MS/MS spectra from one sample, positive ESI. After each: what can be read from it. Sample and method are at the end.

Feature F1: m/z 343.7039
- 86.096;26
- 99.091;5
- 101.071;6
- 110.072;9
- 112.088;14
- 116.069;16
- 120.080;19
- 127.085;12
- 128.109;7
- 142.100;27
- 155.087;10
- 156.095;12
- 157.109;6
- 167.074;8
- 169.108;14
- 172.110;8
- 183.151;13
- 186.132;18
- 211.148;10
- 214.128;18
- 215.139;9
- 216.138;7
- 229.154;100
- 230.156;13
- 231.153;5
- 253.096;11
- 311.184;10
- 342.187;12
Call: By mass alone: 101.071 C4H9N2O+, 86.096 C5H12N+. Possible markers: 86.096 (leucine or isoleucine immonium). tR 2.6 min.

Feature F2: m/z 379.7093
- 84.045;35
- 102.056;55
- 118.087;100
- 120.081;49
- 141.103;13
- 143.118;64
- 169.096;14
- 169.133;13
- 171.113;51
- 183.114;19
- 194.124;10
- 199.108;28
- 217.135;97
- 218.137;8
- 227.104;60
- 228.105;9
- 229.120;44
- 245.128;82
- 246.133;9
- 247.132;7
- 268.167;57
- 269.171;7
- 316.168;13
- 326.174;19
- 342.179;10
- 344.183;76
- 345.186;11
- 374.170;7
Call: By mass alone: 120.081 C8H10N+, 118.087 C5H12NO2+, 102.056 C4H8NO2+, 84.045 C4H6NO+. Possible markers: 120.081 (phenylalanine immonium), 84.045 (glutamate or glutamine fragment). tR 2.7 min.

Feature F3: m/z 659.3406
- 120.081;4 <C8H10N+>
- 141.103;2
- 143.118;3
- 148.060;1
- 169.097;3
- 171.114;4 <C8H15N2O2+>
- 217.135;16 <C13H17N2O+>
- 218.137;2
- 245.115;100
- 246.118;12
- 247.119;1
- 268.167;11 <C13H22N3O3+>
- 269.170;2
- 316.167;2
- 387.241;10
- 388.245;2
- 392.182;4
- 415.235;16
- 416.239;4
- 489.236;65
- 490.239;17
- 491.242;3
- 512.288;2
- 560.272;5 <C27H38N5O8+ (C5H9NO lost)>
- 561.276;2
- 659.341;26 <C32H47N6O9+ (precursor)>
Call: Likely CC(NC(=O)C(N)C(C)C)C(=O)N1CCCC1C(=O)NC(Cc1ccccc1)C(=O)N1CCCC1C(=O)NC(CCC(=O)O)C(=O)O or a close isomer (C32H46N6O9, [M+H]+). Likely class: Carboxylic acids and derivatives. Confidence 0.79. tR 2.5 min.
Chance of each structure for C32H46N6O9 [M+H]+: CC(NC(=O)C(N)C(C)C)C(=O)N1CCCC1C(=O)NC(Cc1ccccc1)C(=O)N1CCCC1C(=O)NC(CCC(=O)O)C(=O)O: 79%; something else: 21%

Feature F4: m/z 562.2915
- 86.059;2
- 86.097;4 <C5H12N+>
- 104.053;13 <C4H10NS+>
- 116.071;1
- 120.081;3
- 129.104;3
- 130.087;12 <C6H12NO2+>
- 132.102;1
- 139.088;2
- 141.066;4
- 143.082;2
- 157.097;3
- 171.077;2
- 175.109;7 <C7H15N2O3+>
- 183.151;2
- 185.093;9 <C8H13N2O3+>
- 203.104;7 <C8H15N2O4+>
- 229.156;100 <C11H21N2O3+>
- 230.159;11
- 316.134;8 <C13H22N3O4S+>
- 317.138;1
- 334.145;3
- 359.195;2
- 360.197;18 <C16H30N3O4S+>
- 361.203;3
- 393.177;1
- 431.195;1
- 562.291;4 <C24H44N5O8S+ (precursor)>
Call: C24H44N5O8S+; most likely C24H43N5O8S as [M+H]+. No structure assigned. Confidence 0.90. tR 2.5 min.

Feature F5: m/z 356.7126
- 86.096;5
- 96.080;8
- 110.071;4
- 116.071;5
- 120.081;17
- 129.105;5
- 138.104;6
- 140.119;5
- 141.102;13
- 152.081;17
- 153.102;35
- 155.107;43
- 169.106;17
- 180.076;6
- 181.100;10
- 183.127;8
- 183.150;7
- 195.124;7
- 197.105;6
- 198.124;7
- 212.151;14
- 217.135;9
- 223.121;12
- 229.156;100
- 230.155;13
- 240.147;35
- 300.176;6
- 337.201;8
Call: By mass alone: 120.081 C8H10N+, 116.071 C5H10NO2+, 86.096 C5H12N+. Possible markers: 120.081 (phenylalanine immonium). tR 2.6 min.

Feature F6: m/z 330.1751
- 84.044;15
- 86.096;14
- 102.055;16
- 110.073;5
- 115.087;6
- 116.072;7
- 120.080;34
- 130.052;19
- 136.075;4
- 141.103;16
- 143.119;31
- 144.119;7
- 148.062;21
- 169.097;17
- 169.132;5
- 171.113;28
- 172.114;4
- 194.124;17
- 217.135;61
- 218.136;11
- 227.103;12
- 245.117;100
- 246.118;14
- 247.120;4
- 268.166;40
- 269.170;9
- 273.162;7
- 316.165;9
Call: By mass alone: 143.119 C7H15N2O+, 116.072 C5H10NO2+, 115.087 C5H11N2O+, 102.055 C4H8NO2+, 86.096 C5H12N+. tR 2.5 min.

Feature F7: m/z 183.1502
- 85.067;5
- 86.094;3
- 95.049;4
- 128.002;2
- 137.129;3
- 143.090;4
- 156.140;100 <C9H18NO+ (HCN lost)>
- 157.145;14
- 160.078;4
- 161.100;9
- 179.110;2
- 183.147;27
Call: C10H19N2O+; most likely C10H18N2O as [M+H]+. No structure assigned. A better scan would help confirm this. Confidence 0.88. tR 2.8 min.

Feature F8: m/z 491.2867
- 84.081;1
- 86.097;2
- 116.072;2
- 119.050;2
- 120.081;6 <C8H10N+>
- 136.076;26 <C8H10NO+>
- 137.080;3
- 183.115;2
- 183.150;1
- 199.110;2
- 217.133;2
- 227.104;2
- 229.156;100 <C11H21N2O3+>
- 230.159;9
- 231.159;1
- 235.146;12 <C13H19N2O2+>
- 236.148;1
- 244.129;2
- 245.130;4
- 247.131;2
- 263.141;5 <C14H19N2O3+>
- 344.185;9
- 345.186;1
- 374.175;1
Call: Tentative composition C25H39N4O6+. A better scan would help confirm this. Confidence 0.80. tR 2.5 min.
Chance of each structure for C25H38N4O6 [M+H]+: tyrosyl-l-valyl-l-prolyl-l-leucine, CC(C)CC(NC(=O)C1CCCN1C(=O)C(NC(=O)C(N)Cc1ccc(O)cc1)C(C)C)C(=O)O: 16%; something else: 84%

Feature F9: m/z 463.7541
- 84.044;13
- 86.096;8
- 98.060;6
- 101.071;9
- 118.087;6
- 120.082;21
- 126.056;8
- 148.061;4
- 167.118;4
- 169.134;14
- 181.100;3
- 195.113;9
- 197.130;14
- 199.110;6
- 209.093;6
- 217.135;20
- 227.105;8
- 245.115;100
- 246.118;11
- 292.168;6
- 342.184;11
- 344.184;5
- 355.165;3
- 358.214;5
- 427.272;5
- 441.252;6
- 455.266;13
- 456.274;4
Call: By mass alone: 120.082 C8H10N+, 118.087 C5H12NO2+, 101.071 C4H9N2O+, 86.096 C5H12N+, 84.044 C4H6NO+. Possible markers: 120.082 (phenylalanine immonium). tR 2.7 min.

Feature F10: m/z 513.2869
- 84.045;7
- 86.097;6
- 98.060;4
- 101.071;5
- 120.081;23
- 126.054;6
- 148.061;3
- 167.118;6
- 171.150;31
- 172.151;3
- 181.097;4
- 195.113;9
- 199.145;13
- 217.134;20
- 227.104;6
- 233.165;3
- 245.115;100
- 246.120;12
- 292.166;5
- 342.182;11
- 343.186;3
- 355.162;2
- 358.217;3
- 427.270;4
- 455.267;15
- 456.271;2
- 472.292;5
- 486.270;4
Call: By mass alone: 120.081 C8H10N+, 86.097 C5H12N+, 84.045 C4H6NO+. Possible markers: 120.081 (phenylalanine immonium). tR 2.7 min.

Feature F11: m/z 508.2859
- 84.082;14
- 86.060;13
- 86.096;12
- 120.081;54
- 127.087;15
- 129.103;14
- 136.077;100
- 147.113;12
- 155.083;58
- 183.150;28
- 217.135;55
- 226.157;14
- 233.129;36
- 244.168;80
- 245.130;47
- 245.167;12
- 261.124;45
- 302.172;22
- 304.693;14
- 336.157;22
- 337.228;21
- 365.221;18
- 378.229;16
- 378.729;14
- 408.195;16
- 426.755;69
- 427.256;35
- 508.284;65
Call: By mass alone: 147.113 C6H15N2O2+, 129.103 C6H13N2O+, 120.081 C8H10N+, 86.096 C5H12N+, 86.060 C4H8NO+, 84.082 C5H10N+. Possible markers: 120.081 (phenylalanine immonium). tR 2.6 min.

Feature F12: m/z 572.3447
- 86.096;9 <C5H12N+>
- 98.060;7 <C5H8NO+>
- 110.071;8 <C5H8N3+>
- 116.071;23 <C5H10NO2+>
- 120.082;26 <C8H10N+>
- 126.055;7 <C6H8NO2+>
- 169.134;32 <C9H17N2O+>
- 170.138;4
- 187.110;15 <C8H15N2O3+>
- 195.112;4
- 197.129;56 <C10H17N2O2+>
- 198.132;10
- 215.104;6 <C9H15N2O4+>
- 217.135;24 <C13H17N2O+>
- 229.155;9 <C11H21N2O3+>
- 245.130;17 <C14H17N2O2+>
- 263.139;9 <C14H19N2O3+>
- 279.171;9 <C15H23N2O3+>
- 294.182;7 <C15H24N3O3+>
- 360.191;6
- 376.224;29 <C20H30N3O4+>
- 377.226;6
- 441.252;6 <C24H33N4O4+>
- 473.277;100 <C25H37N4O5+ (C5H9NO lost)>
- 474.280;26
- 475.288;5
- 554.341;4
- 572.345;76 <C30H46N5O6+ (precursor)>
Call: Tentatively CC(C)CC(NC(=O)C(Cc1ccccc1)NC(=O)C1CCCN1C(=O)C1CCCN1C(=O)C(N)C(C)C)C(=O)O or a related isomer (C30H45N5O6, [M+H]+). Confidence 0.54. tR 2.8 min.
Chance of each structure for C30H45N5O6 [M+H]+: CC(C)CC(NC(=O)C(Cc1ccccc1)NC(=O)C1CCCN1C(=O)C1CCCN1C(=O)C(N)C(C)C)C(=O)O: 54%; CCC(C)C(NC(=O)C(Cc1ccccc1)NC(=O)C1CCCN1C(=O)C1CCCN1C(=O)C(N)C(C)C)C(=O)O (in silico): 5%; something else: 41%

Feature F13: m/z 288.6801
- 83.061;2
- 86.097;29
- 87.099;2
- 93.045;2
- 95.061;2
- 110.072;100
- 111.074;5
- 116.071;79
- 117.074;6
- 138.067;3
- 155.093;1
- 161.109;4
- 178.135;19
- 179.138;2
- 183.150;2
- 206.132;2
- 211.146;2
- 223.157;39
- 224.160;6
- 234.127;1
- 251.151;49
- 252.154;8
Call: By mass alone: 86.097 C5H12N+. Possible markers: 86.097 (leucine or isoleucine immonium). tR 2.5 min.

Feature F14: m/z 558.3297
- 86.096;2
- 98.060;1
- 116.069;1
- 120.081;1
- 126.055;1
- 136.077;1
- 166.087;1
- 171.150;3
- 195.114;2
- 199.147;3
- 229.156;1
- 263.140;20 <C14H19N2O3+>
- 264.143;4
- 296.200;2
- 327.207;1
- 360.193;100 <C19H26N3O4+>
- 361.196;19
- 362.200;2
Call: Likely CC(C)C(N)C(=O)NC(C(=O)N1CCCC1C(=O)N1CCCC1C(=O)NC(Cc1ccccc1)C(=O)O)C(C)C or a close isomer (C29H43N5O6, [M+H]+). Likely class: Polypeptides. Confidence 0.78. tR 2.6 min.
Chance of each structure for C29H43N5O6 [M+H]+: CC(C)C(N)C(=O)NC(C(=O)N1CCCC1C(=O)N1CCCC1C(=O)NC(Cc1ccccc1)C(=O)O)C(C)C: 78%; something else: 22%

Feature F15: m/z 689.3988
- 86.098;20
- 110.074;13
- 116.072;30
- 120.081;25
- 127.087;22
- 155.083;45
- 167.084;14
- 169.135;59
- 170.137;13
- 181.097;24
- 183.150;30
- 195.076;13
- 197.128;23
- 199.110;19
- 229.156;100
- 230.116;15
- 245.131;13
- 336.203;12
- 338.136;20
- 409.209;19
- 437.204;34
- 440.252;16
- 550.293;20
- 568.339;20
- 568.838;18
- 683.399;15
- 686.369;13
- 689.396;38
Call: By mass alone: 120.081 C8H10N+, 116.072 C5H10NO2+, 86.098 C5H12N+. Possible markers: 120.081 (phenylalanine immonium), 86.098 (leucine or isoleucine immonium). tR 2.8 min.

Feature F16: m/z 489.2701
- 84.045;15 <C4H6NO+>
- 84.081;20 <C5H10N+>
- 86.097;16 <C5H12N+>
- 102.055;16 <C4H8NO2+>
- 116.071;100 <C5H10NO2+>
- 117.075;6
- 120.082;27 <C8H10N+>
- 129.102;27 <C6H13N2O+>
- 136.076;38 <C8H10NO+>
- 169.134;13 <C9H17N2O+>
- 183.152;12
- 197.129;6 <C10H17N2O2+>
- 211.145;25 <C11H19N2O2+>
- 215.138;6 <C10H19N2O3+>
- 217.136;9
- 226.157;9
- 227.104;25 <C10H15N2O4+>
- 229.157;18 <C11H21N2O3+>
- 233.130;15 <C13H17N2O2+>
- 244.131;7 <C10H18N3O4+>
- 245.127;9
- 261.124;16 <C14H17N2O3+>
- 263.142;10
- 279.133;15 <C14H19N2O4+>
- 374.208;16 <C20H28N3O4+>
- 376.189;10 <C19H26N3O5+>
- 389.181;7 <C19H25N4O5+>
- 489.271;36 <C25H37N4O6+ (precursor)>
Call: Tentatively CC(C)CC(N)C(=O)N1CCCC1C(=O)NC(Cc1ccc(O)cc1)C(=O)N1CCCC1C(=O)O or a related isomer (C25H36N4O6, [M+H]+). Likely class: Polypeptides. Confidence 0.52. tR 2.5 min.
Chance of each structure for C25H36N4O6 [M+H]+: CC(C)CC(N)C(=O)N1CCCC1C(=O)NC(Cc1ccc(O)cc1)C(=O)N1CCCC1C(=O)O: 20%; CCC(C)C(N)C(=O)N1CCCC1C(=O)NC(Cc1ccc(O)cc1)C(=O)N1CCCC1C(=O)O (in silico): 4%; something else: 76%

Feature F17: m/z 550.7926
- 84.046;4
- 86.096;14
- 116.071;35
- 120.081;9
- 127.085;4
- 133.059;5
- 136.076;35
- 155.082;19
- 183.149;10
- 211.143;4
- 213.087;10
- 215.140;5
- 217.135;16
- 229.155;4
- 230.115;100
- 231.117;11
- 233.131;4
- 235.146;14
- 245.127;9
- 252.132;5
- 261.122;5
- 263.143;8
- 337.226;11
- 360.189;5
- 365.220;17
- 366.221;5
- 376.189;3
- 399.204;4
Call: By mass alone: 120.081 C8H10N+, 116.071 C5H10NO2+, 86.096 C5H12N+. tR 2.7 min.

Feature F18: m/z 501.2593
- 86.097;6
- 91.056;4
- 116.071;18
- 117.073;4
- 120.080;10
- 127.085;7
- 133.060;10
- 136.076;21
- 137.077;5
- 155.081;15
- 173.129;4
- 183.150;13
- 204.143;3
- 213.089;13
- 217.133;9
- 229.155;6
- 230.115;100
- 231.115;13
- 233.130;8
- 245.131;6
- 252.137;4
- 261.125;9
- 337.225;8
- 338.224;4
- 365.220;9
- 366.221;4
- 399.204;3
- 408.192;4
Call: By mass alone: 116.071 C5H10NO2+, 86.097 C5H12N+. tR 2.7 min.

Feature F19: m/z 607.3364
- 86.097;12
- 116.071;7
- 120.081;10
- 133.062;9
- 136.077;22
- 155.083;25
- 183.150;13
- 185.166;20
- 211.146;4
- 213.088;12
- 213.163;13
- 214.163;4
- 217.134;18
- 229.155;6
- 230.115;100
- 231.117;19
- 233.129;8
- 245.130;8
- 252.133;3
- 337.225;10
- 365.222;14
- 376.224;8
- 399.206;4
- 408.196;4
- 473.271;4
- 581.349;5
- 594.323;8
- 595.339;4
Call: By mass alone: 120.081 C8H10N+, 116.071 C5H10NO2+, 86.097 C5H12N+. tR 2.8 min.

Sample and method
Source given for the study: Homo sapiens
Acquired on: maXis
Setting: aerobic
Medium: brain heart infusion broth
Strain: Lactobacillus crispatus EX533959VC07
Method: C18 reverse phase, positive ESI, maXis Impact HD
Material: culture supernatant
Extract: SPE, 100% methanol elution
Data set: HMP cultures full set
MassIVE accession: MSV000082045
